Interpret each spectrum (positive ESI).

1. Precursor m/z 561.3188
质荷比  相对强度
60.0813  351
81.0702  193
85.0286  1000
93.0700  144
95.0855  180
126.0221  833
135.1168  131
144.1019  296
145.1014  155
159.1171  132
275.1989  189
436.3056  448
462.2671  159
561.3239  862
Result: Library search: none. No formula scored well. Low-mass fragments fit 85.0286 C4H5O2+, 81.0702 C6H9+, 60.0813 C3H10N+. tR 2.2 min.

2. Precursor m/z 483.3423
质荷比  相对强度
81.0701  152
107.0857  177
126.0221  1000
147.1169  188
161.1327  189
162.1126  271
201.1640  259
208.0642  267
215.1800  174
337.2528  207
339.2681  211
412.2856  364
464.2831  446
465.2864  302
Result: Peaks explained: 412.2856 C26H38NO3+, 201.1640 C15H21+, 162.1126 C7H16NO3+. [M+NH4]+ of C26H43NO6; probably glycocholic acid, CC(CCC(=O)NCC(=O)O)C1CCC2C3C(O)CC4CC(O)CCC4(C)C3CC(O)C12C or a near isomer. Class: Steroids and steroid derivatives. (p = 0.78). tR 2.2 min.
Ranked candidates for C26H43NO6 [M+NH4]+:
- glycohyocholic acid, CC(CCC(=O)NCC(=O)O)C1CCC2C3C(O)C(O)C4CC(O)CCC4(C)C3CCC12C, p=0.15
- CC(CCC(=O)NCC(=O)O)C1CCC2C3(O)CCC4CC(O)CCC4(C)C3CC(O)C12C, p=0.07
- glycocholic acid, CC(CCC(=O)NCC(=O)O)C1CCC2C3C(O)CC4CC(O)CCC4(C)C3CC(O)C12C, p=0.06
- CC(CCC(=O)NCC(=O)O)C1CCC2C3CC(O)C4CC(O)CCC4(C)C3CC(O)C12C, p=0.04
- something else, p=0.68

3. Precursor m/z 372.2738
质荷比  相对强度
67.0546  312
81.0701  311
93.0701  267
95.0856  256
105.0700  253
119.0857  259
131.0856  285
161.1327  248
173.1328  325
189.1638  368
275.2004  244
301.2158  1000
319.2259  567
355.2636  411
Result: [M+NH4]+ of C20H34O5; a weak lead is 13,14-dihydro-15-keto-PGF2alpha (LMFA03010027), CCCCCC(=O)CCC1C(O)CC(O)C1CC=CCCCC(=O)O or something close to it. (p = 0.57). tR 2.2 min.
Ranked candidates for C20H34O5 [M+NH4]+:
- 13,14-dihydro-15-keto-PGF2alpha (LMFA03010027), CCCCCC(=O)CCC1C(O)CC(O)C1CC=CCCCC(=O)O, p=0.39
- 6-beta-Prostaglandin I1, CCCCCC(O)C=CC1C(O)CC2OC(CCCCC(=O)O)CC21, p=0.20
- something else, p=0.41

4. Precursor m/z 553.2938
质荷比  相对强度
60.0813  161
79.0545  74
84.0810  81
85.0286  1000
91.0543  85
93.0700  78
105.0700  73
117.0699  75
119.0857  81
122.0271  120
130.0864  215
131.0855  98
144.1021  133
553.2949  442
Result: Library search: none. Formula candidates: C28H45N2O7S+, score 0.43. Low-mass fragments fit 130.0864 C6H12NO2+, 85.0286 C4H5O2+, 60.0813 C3H10N+. tR 2.2 min.

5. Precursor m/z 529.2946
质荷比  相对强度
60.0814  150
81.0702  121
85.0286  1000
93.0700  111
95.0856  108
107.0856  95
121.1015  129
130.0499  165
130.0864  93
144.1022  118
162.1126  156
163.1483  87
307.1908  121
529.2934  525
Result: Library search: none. Formula candidates: C26H45N2O7S+, score 0.61. Low-mass fragments fit 162.1126 C7H16NO3+, 130.0499 C5H8NO3+, 85.0286 C4H5O2+. tR 2.2 min.

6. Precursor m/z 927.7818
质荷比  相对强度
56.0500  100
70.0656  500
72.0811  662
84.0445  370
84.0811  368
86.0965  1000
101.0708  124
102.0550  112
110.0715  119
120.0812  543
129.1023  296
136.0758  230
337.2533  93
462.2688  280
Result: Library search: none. No formula scored well. Low-mass fragments fit 120.0812 C8H10N+, 86.0965 C5H12N+, 72.0811 C4H10N+. tR 2.2 min.

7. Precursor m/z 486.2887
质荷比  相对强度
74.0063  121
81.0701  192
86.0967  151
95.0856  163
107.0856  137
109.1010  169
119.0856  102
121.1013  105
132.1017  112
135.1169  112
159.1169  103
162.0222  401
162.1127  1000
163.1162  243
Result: Ion formula probably C25H44NO6S+. (p = 0.58). tR 2.3 min.

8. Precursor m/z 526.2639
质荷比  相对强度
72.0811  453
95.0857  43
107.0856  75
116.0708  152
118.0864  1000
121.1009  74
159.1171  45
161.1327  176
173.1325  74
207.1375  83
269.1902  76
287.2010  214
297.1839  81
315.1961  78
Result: Peaks explained: 287.2010 C19H27O2+, 207.1375 C13H19O2+, 161.1327 C12H17+, 118.0864 C5H12NO2+, 116.0708 C5H10NO2+, 72.0811 C4H10N+. Ion formula probably C26H40NO10+. (p = 0.64). tR 2.3 min.

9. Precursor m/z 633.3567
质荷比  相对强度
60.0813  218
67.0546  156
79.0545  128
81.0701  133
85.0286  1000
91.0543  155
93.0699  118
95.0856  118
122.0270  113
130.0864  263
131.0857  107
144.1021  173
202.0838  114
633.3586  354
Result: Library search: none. Formula candidates: C34H53N2O7S+, score 0.28. Low-mass fragments fit 130.0864 C6H12NO2+, 85.0286 C4H5O2+, 60.0813 C3H10N+. tR 2.4 min.

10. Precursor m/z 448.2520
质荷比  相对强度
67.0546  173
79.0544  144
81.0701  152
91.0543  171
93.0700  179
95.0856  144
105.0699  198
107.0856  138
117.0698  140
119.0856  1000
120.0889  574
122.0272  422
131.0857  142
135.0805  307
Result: Peaks explained: 135.0805 C9H11O+, 122.0272 C3H8NO2S+, 119.0856 C9H11+, 105.0699 C8H9+. Ion formula probably C25H38NO4S+. (p = 0.53). tR 2.4 min.

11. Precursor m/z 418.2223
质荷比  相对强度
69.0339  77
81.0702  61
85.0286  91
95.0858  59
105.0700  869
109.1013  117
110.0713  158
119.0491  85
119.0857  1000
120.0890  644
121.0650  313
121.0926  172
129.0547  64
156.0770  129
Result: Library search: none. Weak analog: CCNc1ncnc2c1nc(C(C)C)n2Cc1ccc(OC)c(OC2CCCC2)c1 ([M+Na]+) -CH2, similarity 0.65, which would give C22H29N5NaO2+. No formula scored well. Low-mass fragments fit 121.0650 C8H9O+, 119.0857 C9H11+, 105.0700 C8H9+. tR 2.4 min.

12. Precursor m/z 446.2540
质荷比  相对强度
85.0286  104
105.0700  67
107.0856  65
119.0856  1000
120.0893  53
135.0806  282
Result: Peaks explained: 135.0806 C9H11O+, 119.0856 C9H11+, 105.0700 C8H9+, 85.0286 C4H5O2+. Ion C25H36NO6+, likely [M+NH4]+ of C25H32O6; structure open. (p = 0.89). tR 2.4 min.
Ranked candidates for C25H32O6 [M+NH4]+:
- Cc1ccc(C2OC(C(O)CO)C3OC(c4ccc(C)c(C)c4)OC(C)C3O2)cc1C, p=0.13
- Cc1ccc(C2OC3COC(c4ccc(C(C)C)cc4)OC3C(C(O)CO)O2)cc1C, p=0.09
- Cc1ccc(C2OCC3OC(c4ccc(C(C)C)cc4)OC(C(O)CO)C3O2)cc1C, p=0.05
- something else, p=0.73

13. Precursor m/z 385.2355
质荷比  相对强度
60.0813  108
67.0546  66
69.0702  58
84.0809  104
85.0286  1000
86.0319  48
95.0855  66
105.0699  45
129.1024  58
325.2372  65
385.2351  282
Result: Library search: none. No formula scored well. Low-mass fragments fit 85.0286 C4H5O2+, 84.0809 C5H10N+, 60.0813 C3H10N+. tR 2.4 min.

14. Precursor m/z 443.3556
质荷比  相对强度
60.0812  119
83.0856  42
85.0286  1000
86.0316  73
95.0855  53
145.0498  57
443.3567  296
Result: Probably CAR 18:1;O, C25H47NO5, as [M+H]+. The selected precursor is its M+1 isotope peak. (p = 0.72). tR 2.5 min.

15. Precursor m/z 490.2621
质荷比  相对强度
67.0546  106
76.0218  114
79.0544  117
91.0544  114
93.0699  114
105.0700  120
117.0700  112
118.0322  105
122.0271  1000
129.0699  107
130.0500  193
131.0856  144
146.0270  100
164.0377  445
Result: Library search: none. Formula candidates: C27H40NO5S+, score 0.80. If C27H40NO5S+: assigned ions: 164.0377 C5H10NO3S+, 131.0856 C10H11+, 130.0500 C5H8NO3+, 122.0271 C3H8NO2S+, 105.0700 C8H9+, 79.0544 C6H7+. tR 2.5 min.
